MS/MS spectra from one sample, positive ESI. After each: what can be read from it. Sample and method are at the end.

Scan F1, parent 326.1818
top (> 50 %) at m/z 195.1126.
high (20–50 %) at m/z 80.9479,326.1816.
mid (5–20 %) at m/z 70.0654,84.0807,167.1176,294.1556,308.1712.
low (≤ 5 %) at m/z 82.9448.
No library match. No formula scored well. Losses from the precursor: H2O to 308.1712, CH4O to 294.1556. Low-mass fragments fit 84.0807 C5H10N+, 70.0654 C4H8N+. Retention 0.9 min.

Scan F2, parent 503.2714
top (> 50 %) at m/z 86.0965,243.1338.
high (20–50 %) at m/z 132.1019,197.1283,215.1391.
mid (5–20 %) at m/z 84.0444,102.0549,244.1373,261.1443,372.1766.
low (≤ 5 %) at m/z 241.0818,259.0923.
[M+H]+ of C22H38N4O9; a weak lead is CC(C)CC(N)C(=O)NC(CCC(=O)O)C(=O)NC(CCC(=O)O)C(=O)NC(CC(C)C)C(=O)O or something close to it. Likely class: Polypeptides. Retention 3.8 min.
Peak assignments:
- 84.0444 = C4H6NO+
- 86.0965 = C5H12N+
- 102.0549 = C4H8NO2+
- 132.1019 = C6H14NO2+
- 197.1283 = C10H17N2O2+
- 215.1391 = C10H19N2O3+
- 241.0818 = C10H13N2O5+
- 243.1338 = C11H19N2O4+
- 259.0923 = C10H15N2O6+
- 261.1443 = C11H21N2O5+
- 372.1766 = C16H26N3O7+
Candidates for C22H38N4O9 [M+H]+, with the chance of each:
- CC(C)CC(N)C(=O)NC(CCC(=O)O)C(=O)NC(CCC(=O)O)C(=O)NC(CC(C)C)C(=O)O: 0.34
- other: 0.66

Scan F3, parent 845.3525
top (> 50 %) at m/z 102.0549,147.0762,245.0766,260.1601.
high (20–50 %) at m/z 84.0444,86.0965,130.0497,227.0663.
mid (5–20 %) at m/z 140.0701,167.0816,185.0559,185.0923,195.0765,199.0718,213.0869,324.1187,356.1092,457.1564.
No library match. No formula scored well. Low-mass fragments fit 167.0816 C8H11N2O2+, 147.0762 C5H11N2O3+, 130.0497 C5H8NO3+, 102.0549 C4H8NO2+, 86.0965 C5H12N+, 84.0444 C4H6NO+. Retention 3.6 min.

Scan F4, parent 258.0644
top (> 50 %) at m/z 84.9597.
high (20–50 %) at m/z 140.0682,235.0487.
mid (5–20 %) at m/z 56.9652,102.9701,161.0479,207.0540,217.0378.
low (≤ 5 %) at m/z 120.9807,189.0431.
Likely calcium adduct ion: CaC9H16NO5+. Retention 3.0 min.

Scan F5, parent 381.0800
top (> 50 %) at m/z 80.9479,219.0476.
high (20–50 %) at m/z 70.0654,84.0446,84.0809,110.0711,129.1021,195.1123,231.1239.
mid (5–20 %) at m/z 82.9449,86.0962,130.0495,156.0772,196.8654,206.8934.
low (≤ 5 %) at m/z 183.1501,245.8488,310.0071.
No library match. No formula scored well. Low-mass fragments fit 130.0495 C5H8NO3+, 129.1021 C6H13N2O+, 110.0711 C5H8N3+, 86.0962 C5H12N+, 84.0809 C5H10N+, 84.0446 C4H6NO+, 70.0654 C4H8N+. Retention 0.8 min.

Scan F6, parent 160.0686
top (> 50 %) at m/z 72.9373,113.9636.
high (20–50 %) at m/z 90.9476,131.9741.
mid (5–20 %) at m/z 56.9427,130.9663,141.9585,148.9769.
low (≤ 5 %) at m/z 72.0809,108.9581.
Reads as inorganic or metal-containing ion. Retention 1.5 min.

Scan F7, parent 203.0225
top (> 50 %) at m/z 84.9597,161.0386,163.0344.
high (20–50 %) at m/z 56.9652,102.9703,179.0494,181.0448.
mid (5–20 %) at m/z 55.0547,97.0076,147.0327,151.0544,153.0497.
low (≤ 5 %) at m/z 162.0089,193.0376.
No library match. No formula scored well. Losses from the precursor: C6H10O4 to 56.9652. Low-mass fragments fit 55.0547 C4H7+. Retention 1.2 min.

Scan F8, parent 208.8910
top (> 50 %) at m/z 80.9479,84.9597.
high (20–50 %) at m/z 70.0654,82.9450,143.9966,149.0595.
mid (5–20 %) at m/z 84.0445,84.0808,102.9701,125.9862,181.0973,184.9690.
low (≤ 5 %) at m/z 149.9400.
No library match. No formula scored well. Retention 0.8 min.

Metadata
Species: Escherichia coli
Instrument: Q Exactive
Preparation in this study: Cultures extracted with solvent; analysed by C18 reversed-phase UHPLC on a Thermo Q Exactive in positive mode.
Method: C18 RP-UHPLC positive, Q Exactive
Title: cheese cultures - Jan 2018
Tags: cheese, bacteria, fungi, untargeted
